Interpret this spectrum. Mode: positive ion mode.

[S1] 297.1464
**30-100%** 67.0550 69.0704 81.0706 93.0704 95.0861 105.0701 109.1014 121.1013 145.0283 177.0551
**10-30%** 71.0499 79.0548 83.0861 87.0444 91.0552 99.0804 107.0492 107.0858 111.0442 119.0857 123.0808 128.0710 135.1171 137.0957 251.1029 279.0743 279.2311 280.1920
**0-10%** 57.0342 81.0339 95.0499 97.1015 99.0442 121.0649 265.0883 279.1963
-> Low-mass fragments fit 135.1171 C10H15+, 128.0710 C6H10NO2+, 123.0808 C8H11O+, 121.1013 C9H13+, 121.0649 C8H9O+, 119.0857 C9H11+, 111.0442 C6H7O2+, 109.1014 C8H13+, 107.0858 C8H11+, 107.0492 C7H7O+, 105.0701 C8H9+, 99.0442 C5H7O2+, 97.1015 C7H13+, 95.0861 C7H11+, 95.0499 C6H7O+, 93.0704 C7H9+, 87.0444 C4H7O2+, 83.0861 C6H11+, 81.0706 C6H9+, 81.0339 C5H5O+, 79.0548 C6H7+, 71.0499 C4H7O+, 69.0704 C5H9+, 67.0550 C5H7+, 57.0342 C3H5O+. It comes off at 951 s.

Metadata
Species: Cyrtopodium glutiniferum
MS platform: Q Exactive Plus
Preparation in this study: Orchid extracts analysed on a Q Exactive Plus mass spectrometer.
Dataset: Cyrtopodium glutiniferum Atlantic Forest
